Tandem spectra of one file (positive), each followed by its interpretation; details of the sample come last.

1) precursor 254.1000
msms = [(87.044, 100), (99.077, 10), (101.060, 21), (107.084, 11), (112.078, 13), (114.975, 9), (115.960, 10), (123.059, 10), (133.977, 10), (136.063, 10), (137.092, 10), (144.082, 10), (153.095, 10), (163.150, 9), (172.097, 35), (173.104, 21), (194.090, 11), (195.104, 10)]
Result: Low-mass fragments fit 87.044 C4H7O2+. No confident formula. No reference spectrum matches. RT = 552 s

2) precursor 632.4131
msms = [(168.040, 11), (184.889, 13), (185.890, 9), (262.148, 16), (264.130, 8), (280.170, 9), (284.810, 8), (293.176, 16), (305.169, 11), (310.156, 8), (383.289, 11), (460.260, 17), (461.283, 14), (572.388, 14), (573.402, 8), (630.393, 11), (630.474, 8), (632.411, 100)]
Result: Ion formula probably C34H59NNaO8+. Another ion of the same compound would help confirm this. (p = 0.72). RT = 553 s.
Fragment ions: m/z 168.040 C9H7NNaO+; m/z 293.176 C17H25O4+; m/z 305.169 C16H26NaO4+; m/z 383.289 C24H40NaO2+; m/z 461.283 C25H42NaO6+ (loss of C9H17NO2); m/z 572.388 C32H55NNaO6+ (loss of C2H4O2); m/z 632.411 C34H59NNaO8+ precursor

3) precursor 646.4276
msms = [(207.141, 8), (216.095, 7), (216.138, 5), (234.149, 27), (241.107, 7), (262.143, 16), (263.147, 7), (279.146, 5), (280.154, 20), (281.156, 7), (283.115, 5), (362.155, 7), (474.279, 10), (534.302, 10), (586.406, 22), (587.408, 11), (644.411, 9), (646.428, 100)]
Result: Ion formula probably C35H61NNaO8+. A better scan would help confirm this. (p = 0.72). RT = 558 s.
Fragment ions: m/z 279.146 C12H23O7+; m/z 362.155 C17H25NNaO6+; m/z 474.279 C25H41NNaO6+ (loss of C10H20O2); m/z 534.302 C27H45NNaO8+ (loss of C8H16); m/z 586.406 C33H57NNaO6+ (loss of C2H4O2); m/z 646.428 C35H61NNaO8+ precursor

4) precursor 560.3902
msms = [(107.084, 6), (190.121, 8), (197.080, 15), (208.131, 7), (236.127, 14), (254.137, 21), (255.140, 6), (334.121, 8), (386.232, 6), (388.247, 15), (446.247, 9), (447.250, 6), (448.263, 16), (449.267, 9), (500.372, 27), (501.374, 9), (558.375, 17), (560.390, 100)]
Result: Likely formula C31H55NO6 ([M+Na]+, ion C31H55NNaO6+). (p = 0.81). RT = 563 s.
Fragment ions: m/z 208.131 C10H19NNaO2+; m/z 386.232 C21H33NNaO4+ (loss of C10H22O2); m/z 388.247 C21H35NNaO4+ (loss of C10H20O2); m/z 446.247 C23H37NNaO6+ (loss of C8H18); m/z 448.263 C23H39NNaO6+ (loss of C8H16); m/z 500.372 C29H51NNaO4+ (loss of C2H4O2); m/z 560.390 C31H55NNaO6+ precursor

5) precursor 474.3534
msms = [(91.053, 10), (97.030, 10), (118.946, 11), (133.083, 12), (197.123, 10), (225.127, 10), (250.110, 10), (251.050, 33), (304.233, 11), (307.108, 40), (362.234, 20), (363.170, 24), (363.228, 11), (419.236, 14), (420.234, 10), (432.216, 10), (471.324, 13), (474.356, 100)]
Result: Low-mass fragments fit 97.030 C5H5O2+. No confident formula. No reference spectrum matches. RT = 568 s

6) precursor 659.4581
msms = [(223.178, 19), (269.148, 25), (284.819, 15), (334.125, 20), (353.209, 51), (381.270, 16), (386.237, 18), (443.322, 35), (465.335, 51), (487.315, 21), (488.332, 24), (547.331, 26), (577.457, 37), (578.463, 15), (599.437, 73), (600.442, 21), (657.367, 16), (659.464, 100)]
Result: Likely formula C36H64N2O7 ([M+Na]+, ion C36H64N2NaO7+). A better scan would help confirm this. (p = 0.80). RT = 570 s.
Fragment ions: m/z 223.178 C11H24N2NaO+; m/z 381.270 C19H38N2NaO4+; m/z 487.315 C26H44N2NaO5+ (loss of C10H20O2); m/z 547.331 C28H48N2NaO7+ (loss of C8H16); m/z 599.437 C34H60N2NaO5+ (loss of C2H4O2); m/z 659.464 C36H64N2NaO7+ precursor

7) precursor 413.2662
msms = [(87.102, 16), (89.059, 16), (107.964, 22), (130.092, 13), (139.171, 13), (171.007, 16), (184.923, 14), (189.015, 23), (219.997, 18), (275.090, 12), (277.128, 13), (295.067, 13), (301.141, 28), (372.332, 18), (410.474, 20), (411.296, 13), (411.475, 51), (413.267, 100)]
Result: The ion is C24H38NaO4+. A better scan would help confirm this. Some main peaks are unassigned, so the spectrum may be mixed. RT = 571 s

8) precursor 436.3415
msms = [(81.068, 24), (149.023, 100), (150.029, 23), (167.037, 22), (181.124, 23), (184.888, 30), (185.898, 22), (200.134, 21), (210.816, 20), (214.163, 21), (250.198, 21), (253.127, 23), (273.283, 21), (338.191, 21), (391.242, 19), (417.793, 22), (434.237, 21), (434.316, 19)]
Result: Ion formula probably C26H46NO4+. Some main peaks are unassigned, so the spectrum may be mixed. RT = 572 s

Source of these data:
Source given for the study: environmental samples
Acquired on: maXis
Preparation in this study: C18 reversed-phase UHPLC on a Bruker maXis Impact, positive polarity LC-MS/MS.
Setting: cave
Material: bacterial isolate
Dataset: Cave Bacteria Metabolic Profiling
Repository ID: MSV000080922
